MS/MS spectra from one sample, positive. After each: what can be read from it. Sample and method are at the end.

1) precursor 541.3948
Mz=57.0341, i=7.3, ion=C3H5O+
Mz=59.0499, i=100.0, ion=C3H7O+
Mz=71.0860, i=2.6
Mz=89.0600, i=23.5, ion=C4H9O2+
Mz=90.0635, i=1.4
Mz=90.9766, i=1.8
Mz=101.0600, i=19.3, ion=C5H9O2+
Mz=104.1072, i=11.6
Mz=115.0754, i=3.4
Mz=117.0912, i=19.9, ion=C6H13O2+
Mz=130.0037, i=1.4
Mz=133.0859, i=12.0, ion=C6H13O3+
Mz=136.9998, i=1.5
Mz=175.1323, i=1.8
Mz=177.1115, i=1.6
Mz=184.0745, i=1.8
Mz=218.9403, i=2.0
Mz=221.9507, i=6.5
Mz=253.1123, i=1.5
Mz=274.9515, i=1.7
Mz=277.9754, i=2.7
Mz=329.9584, i=1.6
Mz=358.1454, i=1.5
Mz=481.1666, i=2.6
Interpretation: [M+H]+ of C27H56O10; probably PPG (9), CC(O)COC(C)COC(C)COC(C)COC(C)COC(C)COC(C)COC(C)COC(C)CO or a near isomer. Class: Organooxygen compounds. (p = 0.77). RT = 29.4 min.
Chance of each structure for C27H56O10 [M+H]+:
PPG (9), CC(O)COC(C)COC(C)COC(C)COC(C)COC(C)COC(C)COC(C)COC(C)CO (0.50)
not listed (0.50)

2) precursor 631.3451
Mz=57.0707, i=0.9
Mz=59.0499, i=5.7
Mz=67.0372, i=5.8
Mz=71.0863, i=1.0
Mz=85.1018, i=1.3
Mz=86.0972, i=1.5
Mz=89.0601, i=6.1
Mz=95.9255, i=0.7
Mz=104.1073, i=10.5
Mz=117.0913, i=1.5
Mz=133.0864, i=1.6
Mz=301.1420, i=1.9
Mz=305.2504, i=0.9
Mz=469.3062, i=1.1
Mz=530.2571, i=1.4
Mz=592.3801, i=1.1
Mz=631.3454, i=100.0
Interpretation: Low-mass fragments fit 133.0864 C6H13O3+, 117.0913 C6H13O2+, 104.1073 C5H14NO+, 89.0601 C4H9O2+, 86.0972 C5H12N+, 85.1018 C6H13+, 59.0499 C3H7O+. Commonly read as 133.0864 (polyethylene glycol unit), 104.1073 (choline), 89.0601 (polyethylene glycol unit), though other structures fit. RT = 29.4 min

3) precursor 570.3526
Mz=59.0499, i=3.7
Mz=60.0815, i=1.6
Mz=86.0969, i=20.8, ion=C5H12N+
Mz=89.0603, i=4.6
Mz=101.0599, i=1.9
Mz=104.1073, i=100.0, ion=C5H14NO+
Mz=105.1106, i=2.0
Mz=133.0863, i=1.8
Mz=146.9816, i=26.7, ion=C2H5NaO4P+
Mz=317.1453, i=1.5
Mz=365.3047, i=6.8
Mz=387.2870, i=2.5
Mz=467.2538, i=2.3
Mz=511.2794, i=88.7, ion=C25H45NaO7P+ loss of C3H9N
Mz=512.2830, i=10.4
Mz=570.3554, i=2.3, ion=C28H54NNaO7P+ precursor
Interpretation: A weak lead: LPC 20:2, C28H54NO7P, [M+Na]+. (p = 0.54). RT = 29.3 min

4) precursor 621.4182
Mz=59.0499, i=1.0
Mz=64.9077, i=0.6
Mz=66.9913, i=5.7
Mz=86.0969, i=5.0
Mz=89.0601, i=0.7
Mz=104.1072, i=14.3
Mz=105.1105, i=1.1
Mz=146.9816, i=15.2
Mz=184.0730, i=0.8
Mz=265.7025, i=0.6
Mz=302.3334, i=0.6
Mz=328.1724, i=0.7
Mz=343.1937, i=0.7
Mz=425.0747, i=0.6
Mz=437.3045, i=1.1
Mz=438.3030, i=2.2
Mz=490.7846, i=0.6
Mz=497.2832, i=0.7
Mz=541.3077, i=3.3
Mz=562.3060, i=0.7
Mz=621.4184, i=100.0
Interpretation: Low-mass fragments fit 104.1072 C5H14NO+, 86.0969 C5H12N+. Commonly read as 104.1072 (choline), though other structures fit. RT = 29.4 min

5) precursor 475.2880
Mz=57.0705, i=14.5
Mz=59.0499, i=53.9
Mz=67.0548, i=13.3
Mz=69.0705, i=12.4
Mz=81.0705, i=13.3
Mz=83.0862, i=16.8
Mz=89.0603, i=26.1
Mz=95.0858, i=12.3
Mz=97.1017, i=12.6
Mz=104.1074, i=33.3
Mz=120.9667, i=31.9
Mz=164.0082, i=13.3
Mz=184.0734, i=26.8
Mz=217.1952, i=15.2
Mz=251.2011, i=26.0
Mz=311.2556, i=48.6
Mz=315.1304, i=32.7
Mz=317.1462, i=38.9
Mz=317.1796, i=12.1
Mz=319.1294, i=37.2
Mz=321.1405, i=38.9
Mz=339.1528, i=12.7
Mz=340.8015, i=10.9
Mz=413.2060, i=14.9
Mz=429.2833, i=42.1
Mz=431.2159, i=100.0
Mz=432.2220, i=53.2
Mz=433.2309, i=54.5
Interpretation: Losses from the precursor: CH2O2 to 429.2833. Low-mass fragments fit 104.1074 C5H14NO+, 97.1017 C7H13+, 95.0858 C7H11+, 89.0603 C4H9O2+, 83.0862 C6H11+, 81.0705 C6H9+, 69.0705 C5H9+, 67.0548 C5H7+, 57.0705 C4H9+. Commonly read as 104.1074 (choline), 89.0603 (polyethylene glycol unit), though other structures fit. RT = 29.3 min

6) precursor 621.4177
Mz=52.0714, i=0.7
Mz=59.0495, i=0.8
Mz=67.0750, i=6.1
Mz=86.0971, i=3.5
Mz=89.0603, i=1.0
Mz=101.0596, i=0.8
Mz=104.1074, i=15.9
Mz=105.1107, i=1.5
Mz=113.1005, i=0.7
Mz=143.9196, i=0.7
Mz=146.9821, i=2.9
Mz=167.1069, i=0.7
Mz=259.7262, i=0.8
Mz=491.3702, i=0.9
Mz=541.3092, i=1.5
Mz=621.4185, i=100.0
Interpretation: Low-mass fragments fit 104.1074 C5H14NO+, 101.0596 C5H9O2+, 89.0603 C4H9O2+, 86.0971 C5H12N+, 59.0495 C3H7O+. Commonly read as 104.1074 (choline), 86.0971 (leucine or isoleucine immonium), though other structures fit. RT = 29.3 min

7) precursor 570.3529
Mz=59.0498, i=4.8, ion=C3H7O+
Mz=67.0161, i=3.8
Mz=69.0704, i=1.0
Mz=86.0969, i=19.3, ion=C5H12N+
Mz=87.0445, i=1.1
Mz=89.0601, i=4.3
Mz=101.0600, i=2.2
Mz=104.1073, i=100.0, ion=C5H14NO+
Mz=105.1106, i=2.2
Mz=133.0860, i=2.3
Mz=146.9817, i=30.7, ion=C2H5NaO4P+
Mz=317.1450, i=1.7
Mz=355.1762, i=2.3
Mz=365.3048, i=7.7
Mz=387.2884, i=1.2
Mz=467.2511, i=2.0
Mz=511.2794, i=95.2, ion=C25H45NaO7P+ loss of C3H9N
Mz=512.2835, i=11.3
Interpretation: A weak lead: LPC 20:2, C28H54NO7P, [M+Na]+. (p = 0.54). RT = 29.4 min

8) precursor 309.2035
Mz=57.0343, i=5.2, ion=C3H5O+
Mz=57.0705, i=2.0
Mz=59.0499, i=68.6, ion=C3H7O+
Mz=69.0704, i=3.2, ion=C5H9+
Mz=81.0703, i=3.2, ion=C6H9+
Mz=83.0861, i=1.3
Mz=86.0967, i=2.2
Mz=93.0702, i=1.0
Mz=95.0859, i=3.9, ion=C7H11+
Mz=97.1016, i=2.0
Mz=104.1072, i=1.3
Mz=107.0493, i=2.7
Mz=109.1014, i=1.2
Mz=111.0421, i=4.8, ion=C4H8NaO2+
Mz=111.1170, i=3.5, ion=C8H15+
Mz=117.0914, i=10.8, ion=C6H13O2+
Mz=121.1012, i=1.1
Mz=123.1166, i=1.3
Mz=149.0597, i=2.7
Mz=181.0865, i=5.3
Mz=184.0738, i=1.3
Mz=221.1515, i=5.6, ion=C12H22NaO2+ loss of C4H8O2
Mz=240.0997, i=2.5
Mz=280.8488, i=2.6
Mz=294.8358, i=4.9
Mz=295.2118, i=7.5
Mz=307.1338, i=6.9
Mz=309.2033, i=100.0, ion=C16H30NaO4+ precursor
Interpretation: [M+Na]+ of C16H30O4; best candidate, uncertain: 2,2,4-Trimethyl-1,3-pentadienol diisobutyrate, CC(C)C(=O)OCC(C)(C)C(OC(=O)C(C)C)C(C)C. (p = 0.51). RT = 29.3 min.
Chance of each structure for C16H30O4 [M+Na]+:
2,2,4-Trimethyl-1,3-pentadienol diisobutyrate, CC(C)C(=O)OCC(C)(C)C(OC(=O)C(C)C)C(C)C (0.51)
not listed (0.49)

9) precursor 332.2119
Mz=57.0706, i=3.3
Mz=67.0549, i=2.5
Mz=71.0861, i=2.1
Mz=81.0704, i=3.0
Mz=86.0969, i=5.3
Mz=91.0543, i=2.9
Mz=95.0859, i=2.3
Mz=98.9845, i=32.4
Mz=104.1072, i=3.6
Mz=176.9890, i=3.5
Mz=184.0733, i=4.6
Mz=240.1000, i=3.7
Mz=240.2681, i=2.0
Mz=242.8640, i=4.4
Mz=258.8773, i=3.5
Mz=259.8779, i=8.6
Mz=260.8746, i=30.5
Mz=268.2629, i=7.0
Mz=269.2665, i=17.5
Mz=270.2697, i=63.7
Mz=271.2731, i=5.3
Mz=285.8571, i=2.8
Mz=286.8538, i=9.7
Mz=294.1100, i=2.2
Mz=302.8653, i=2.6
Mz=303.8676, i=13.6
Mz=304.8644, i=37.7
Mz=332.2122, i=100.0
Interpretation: Low-mass fragments fit 104.1072 C5H14NO+, 86.0969 C5H12N+, 57.0706 C4H9+. RT = 29.3 min

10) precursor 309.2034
Mz=55.0549, i=0.9
Mz=57.0343, i=8.1, ion=C3H5O+
Mz=57.0706, i=3.8, ion=C4H9+
Mz=59.0499, i=76.4, ion=C3H7O+
Mz=67.0548, i=1.2
Mz=69.0704, i=3.6, ion=C5H9+
Mz=71.0860, i=1.1
Mz=81.0705, i=4.0, ion=C6H9+
Mz=86.0968, i=2.0
Mz=95.0857, i=4.1, ion=C7H11+
Mz=97.1016, i=1.0
Mz=104.1071, i=2.1
Mz=107.0493, i=2.8
Mz=109.1013, i=2.1
Mz=111.0418, i=4.3, ion=C4H8NaO2+
Mz=111.1169, i=3.6, ion=C8H15+
Mz=117.0912, i=12.0, ion=C6H13O2+
Mz=149.0599, i=1.2
Mz=158.9628, i=1.0
Mz=181.0857, i=7.0
Mz=184.0732, i=2.2
Mz=221.1511, i=6.3, ion=C12H22NaO2+ loss of C4H8O2
Mz=240.0987, i=1.1
Mz=260.8752, i=1.2
Mz=294.8356, i=7.5
Mz=295.2106, i=8.7
Mz=307.1347, i=7.4
Mz=309.2032, i=100.0, ion=C16H30NaO4+ precursor
Interpretation: [M+Na]+ of C16H30O4; best candidate, uncertain: 2,2,4-Trimethyl-1,3-pentadienol diisobutyrate, CC(C)C(=O)OCC(C)(C)C(OC(=O)C(C)C)C(C)C. (p = 0.51). RT = 29.4 min.
Chance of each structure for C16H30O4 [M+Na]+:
2,2,4-Trimethyl-1,3-pentadienol diisobutyrate, CC(C)C(=O)OCC(C)(C)C(OC(=O)C(C)C)C(C)C (0.51)
not listed (0.49)

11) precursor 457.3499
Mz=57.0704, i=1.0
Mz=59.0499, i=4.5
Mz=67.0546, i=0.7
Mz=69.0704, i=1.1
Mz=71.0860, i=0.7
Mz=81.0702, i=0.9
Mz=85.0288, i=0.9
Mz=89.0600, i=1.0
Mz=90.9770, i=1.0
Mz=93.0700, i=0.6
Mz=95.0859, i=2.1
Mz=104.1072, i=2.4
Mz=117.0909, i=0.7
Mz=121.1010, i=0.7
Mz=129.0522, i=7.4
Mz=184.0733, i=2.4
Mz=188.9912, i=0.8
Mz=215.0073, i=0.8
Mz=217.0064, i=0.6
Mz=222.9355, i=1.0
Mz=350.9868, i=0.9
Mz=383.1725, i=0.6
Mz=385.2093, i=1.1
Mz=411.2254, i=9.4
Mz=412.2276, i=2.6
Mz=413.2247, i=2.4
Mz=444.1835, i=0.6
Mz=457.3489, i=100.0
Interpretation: Low-mass fragments fit 121.1010 C9H13+, 117.0909 C6H13O2+, 104.1072 C5H14NO+, 95.0859 C7H11+, 93.0700 C7H9+, 89.0600 C4H9O2+, 85.0288 C4H5O2+, 81.0702 C6H9+, 71.0860 C5H11+, 69.0704 C5H9+, 67.0546 C5H7+, 59.0499 C3H7O+, 57.0704 C4H9+. Commonly read as 104.1072 (choline), though other structures fit. RT = 29.4 min

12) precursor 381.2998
Mz=57.0706, i=54.5, ion=C4H9+
Mz=59.0499, i=61.2, ion=C3H7O+
Mz=67.0547, i=51.1, ion=C5H7+
Mz=69.0704, i=27.9, ion=C5H9+
Mz=81.0704, i=81.2, ion=C6H9+
Mz=93.0705, i=49.0, ion=C7H9+
Mz=95.0859, i=100.0, ion=C7H11+
Mz=97.1016, i=27.2, ion=C7H13+
Mz=105.0704, i=34.2, ion=C8H9+
Mz=107.0860, i=50.8, ion=C8H11+
Mz=109.1016, i=60.0, ion=C8H13+
Mz=119.0856, i=33.5, ion=C9H11+
Mz=121.1012, i=51.9, ion=C9H13+
Mz=123.1170, i=27.1, ion=C9H15+
Mz=131.0854, i=44.2, ion=C10H11+
Mz=133.1013, i=27.4, ion=C10H13+
Mz=135.1170, i=52.5, ion=C10H15+
Mz=145.1012, i=34.0, ion=C11H13+
Mz=147.1169, i=28.4, ion=C11H15+
Mz=173.1327, i=27.9, ion=C13H17+
Mz=175.1485, i=27.2, ion=C13H19+
Mz=187.1481, i=27.3, ion=C14H19+
Mz=271.2415, i=79.3
Mz=272.8735, i=84.4
Mz=274.8723, i=26.2
Mz=289.2523, i=90.2
Mz=340.7984, i=67.4
Mz=364.3578, i=44.3
Interpretation: Likely formula C23H40O4 ([M+H]+, ion C23H41O4+). Class: Glycerolipids. (p = 0.94). RT = 29.2 min

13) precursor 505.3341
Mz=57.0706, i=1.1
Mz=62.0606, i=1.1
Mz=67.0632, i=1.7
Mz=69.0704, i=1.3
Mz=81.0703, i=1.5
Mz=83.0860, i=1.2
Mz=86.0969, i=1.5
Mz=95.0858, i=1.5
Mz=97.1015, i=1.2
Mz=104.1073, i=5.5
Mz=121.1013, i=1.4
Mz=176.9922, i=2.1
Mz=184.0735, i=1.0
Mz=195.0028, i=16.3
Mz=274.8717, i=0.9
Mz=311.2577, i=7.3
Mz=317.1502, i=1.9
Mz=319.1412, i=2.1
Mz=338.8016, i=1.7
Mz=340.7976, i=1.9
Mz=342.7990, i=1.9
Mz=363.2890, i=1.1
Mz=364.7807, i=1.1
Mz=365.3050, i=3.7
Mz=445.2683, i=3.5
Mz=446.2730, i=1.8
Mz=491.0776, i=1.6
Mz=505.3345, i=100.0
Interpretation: The ion is C24H50NaO9+. This ion alone may not settle the call. RT = 29.4 min

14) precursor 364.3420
Mz=55.0549, i=2.4
Mz=57.0707, i=25.0, ion=C4H9+
Mz=67.0549, i=4.7, ion=C5H7+
Mz=69.0704, i=8.8, ion=C5H9+
Mz=71.0862, i=27.3, ion=C5H11+
Mz=81.0705, i=6.4, ion=C6H9+
Mz=83.0861, i=8.8, ion=C6H11+
Mz=85.1018, i=16.8, ion=C6H13+
Mz=89.0602, i=100.0
Mz=95.0861, i=6.4, ion=C7H11+
Mz=97.1018, i=8.3, ion=C7H13+
Mz=101.0602, i=5.2, ion=C5H9O2+
Mz=104.1075, i=3.4
Mz=107.0707, i=6.7, ion=C4H11O3+
Mz=109.1016, i=4.7, ion=C8H13+
Mz=133.0860, i=22.6
Mz=151.0964, i=38.8, ion=C6H15O4+
Mz=266.2479, i=14.7, ion=C17H32NO+ loss of C3H14O3
Mz=267.2526, i=8.2
Mz=270.8766, i=8.3
Mz=274.8717, i=4.0
Mz=302.2245, i=6.6
Mz=303.2258, i=6.5
Mz=304.2230, i=5.8
Mz=316.1336, i=3.9
Mz=317.1275, i=4.5
Mz=319.1433, i=4.6
Mz=338.7992, i=15.6
Interpretation: [M+NH4]+ of C20H42O4; a weak lead is 2-[2-(2-tetradecoxyethoxy)ethoxy]ethanol, CCCCCCCCCCCCCCOCCOCCOCCO or something close to it. Class: Organooxygen compounds. (p = 0.60). RT = 29.2 min.
Chance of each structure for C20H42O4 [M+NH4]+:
2-[2-(2-tetradecoxyethoxy)ethoxy]ethanol, CCCCCCCCCCCCCCOCCOCCOCCO (0.60)
not listed (0.40)

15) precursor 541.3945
Mz=57.0342, i=6.8, ion=C3H5O+
Mz=59.0499, i=100.0, ion=C3H7O+
Mz=67.0550, i=1.4
Mz=69.0703, i=2.0
Mz=71.0861, i=2.2
Mz=85.1019, i=1.9
Mz=86.0970, i=2.6
Mz=87.0446, i=2.5
Mz=89.0602, i=21.6, ion=C4H9O2+
Mz=90.9773, i=1.6
Mz=101.0602, i=16.2, ion=C5H9O2+
Mz=104.1073, i=15.5
Mz=115.0754, i=2.2
Mz=117.0912, i=20.2, ion=C6H13O2+
Mz=133.0863, i=15.5, ion=C6H13O3+
Mz=159.1020, i=1.5
Mz=175.1318, i=1.8
Mz=177.1118, i=1.7
Mz=221.9503, i=6.1
Mz=274.9535, i=2.2
Mz=277.9757, i=2.9
Mz=315.1328, i=1.7
Mz=327.1650, i=2.6
Mz=333.7725, i=1.5
Mz=351.2693, i=1.5
Mz=368.7765, i=2.4
Mz=481.1691, i=3.0
Mz=499.1801, i=2.9
Interpretation: [M+H]+ of C27H56O10; probably PPG (9), CC(O)COC(C)COC(C)COC(C)COC(C)COC(C)COC(C)COC(C)COC(C)CO or a near isomer. Class: Organooxygen compounds. (p = 0.77). RT = 29.3 min.
Chance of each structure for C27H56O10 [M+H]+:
PPG (9), CC(O)COC(C)COC(C)COC(C)COC(C)COC(C)COC(C)COC(C)COC(C)CO (0.49)
not listed (0.51)

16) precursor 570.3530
Mz=59.0499, i=2.0
Mz=60.0816, i=1.2
Mz=69.0705, i=1.2
Mz=86.0969, i=18.0, ion=C5H12N+
Mz=89.0601, i=3.3
Mz=101.0601, i=1.3
Mz=104.1074, i=100.0, ion=C5H14NO+
Mz=105.1107, i=1.9
Mz=133.0861, i=1.7
Mz=146.9817, i=27.6, ion=C2H5NaO4P+
Mz=317.1469, i=1.2
Mz=355.1774, i=1.3
Mz=365.3047, i=6.0, ion=C21H42NaO3+
Mz=387.2871, i=1.8
Mz=467.2515, i=2.5
Mz=511.2797, i=95.8, ion=C25H45NaO7P+ loss of C3H9N
Mz=512.2830, i=10.9
Mz=570.3579, i=1.7, ion=C28H54NNaO7P+ precursor
Interpretation: A weak lead: LPC 20:2, C28H54NO7P, [M+Na]+. (p = 0.54). RT = 29.2 min

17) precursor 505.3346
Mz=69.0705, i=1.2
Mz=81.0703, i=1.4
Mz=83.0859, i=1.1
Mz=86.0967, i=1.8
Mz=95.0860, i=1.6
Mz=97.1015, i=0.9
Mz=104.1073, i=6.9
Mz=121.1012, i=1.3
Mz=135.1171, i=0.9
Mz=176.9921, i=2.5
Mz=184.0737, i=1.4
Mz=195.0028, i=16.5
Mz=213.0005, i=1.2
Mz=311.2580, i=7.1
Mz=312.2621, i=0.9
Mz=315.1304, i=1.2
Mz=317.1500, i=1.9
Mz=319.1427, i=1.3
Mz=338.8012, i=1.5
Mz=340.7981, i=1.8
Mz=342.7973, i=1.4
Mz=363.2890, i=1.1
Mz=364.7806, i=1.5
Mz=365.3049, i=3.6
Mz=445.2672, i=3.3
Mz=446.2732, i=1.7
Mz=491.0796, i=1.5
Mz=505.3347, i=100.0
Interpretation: Low-mass fragments fit 135.1171 C10H15+, 121.1012 C9H13+, 104.1073 C5H14NO+, 97.1015 C7H13+, 95.0860 C7H11+, 86.0967 C5H12N+, 83.0859 C6H11+, 81.0703 C6H9+, 69.0705 C5H9+. Commonly read as 104.1073 (choline), though other structures fit. RT = 29.3 min

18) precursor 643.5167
Mz=57.0709, i=3.7
Mz=59.0498, i=11.6, ion=C3H7O+
Mz=67.0548, i=8.8, ion=C5H7+
Mz=69.0705, i=8.3, ion=C5H9+
Mz=81.0703, i=9.1, ion=C6H9+
Mz=83.0859, i=3.2
Mz=86.0969, i=4.3, ion=C5H12N+
Mz=89.0603, i=4.4
Mz=95.0858, i=8.0, ion=C7H11+
Mz=96.1209, i=2.4
Mz=101.0598, i=3.4
Mz=104.1073, i=28.8, ion=C5H14NO+
Mz=109.1016, i=2.3
Mz=121.1022, i=2.4
Mz=133.0856, i=4.2
Mz=133.1003, i=2.4
Mz=147.1164, i=2.3
Mz=153.0292, i=2.1
Mz=262.2524, i=52.1
Mz=280.2633, i=16.9, ion=C18H34NO+
Mz=359.1929, i=4.9
Mz=489.0199, i=2.4
Mz=500.4826, i=100.0, ion=C34H62NO+
Mz=501.4850, i=11.4
Mz=518.3597, i=2.9
Mz=518.4939, i=22.9, ion=C34H64NO2+
Mz=542.2569, i=9.2
Mz=598.2764, i=2.6
Interpretation: [M+H]+ of C36H71N2O5P; a weak lead is CCCCCCCCCC=CCCC=CC(O)C(COP(=O)(O)CCN)NC(=O)CCCCCCCCCCCCCCC or something close to it. Class: Sphingolipids. (p = 0.52). RT = 29.3 min.
Chance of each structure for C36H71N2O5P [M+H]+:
CCCCCCCCCC=CCCC=CC(O)C(COP(=O)(O)CCN)NC(=O)CCCCCCCCCCCCCCC (0.37)
not listed (0.63)

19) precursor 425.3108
Mz=57.0343, i=6.4, ion=C3H5O+
Mz=57.0708, i=4.6, ion=C4H9+
Mz=59.0500, i=100.0, ion=C3H7O+
Mz=60.0532, i=1.1
Mz=66.8914, i=5.1
Mz=69.0704, i=3.2
Mz=71.0862, i=2.4
Mz=81.0704, i=2.4
Mz=83.0860, i=2.6
Mz=86.0968, i=1.2
Mz=89.0603, i=3.8
Mz=95.0859, i=1.2
Mz=97.1015, i=1.2
Mz=99.0809, i=1.3
Mz=101.0600, i=13.9, ion=C5H9O2+
Mz=104.1072, i=5.5
Mz=115.0755, i=2.9
Mz=117.0913, i=20.4, ion=C6H13O2+
Mz=184.0734, i=2.3
Mz=266.2480, i=3.2
Mz=285.2422, i=2.4
Mz=365.1927, i=6.5
Mz=379.2011, i=2.5
Interpretation: Likely PPG (7), CC(O)COC(C)COC(C)COC(C)COC(C)COC(C)COC(C)CO (C21H44O8, [M+H]+). Class: Organooxygen compounds. (p = 0.70). RT = 29.2 min.
Chance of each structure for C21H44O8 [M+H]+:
PPG (7), CC(O)COC(C)COC(C)COC(C)COC(C)COC(C)COC(C)CO (0.70)
not listed (0.30)

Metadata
Sample origin: Bathymodiolus puteoserpentis
Mass spectrometer: Q Exactive
Preparation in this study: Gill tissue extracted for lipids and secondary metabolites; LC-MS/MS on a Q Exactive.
Material: gill tissue
Project: Bathymodiolus comp
Tags: metabolomics
Accession: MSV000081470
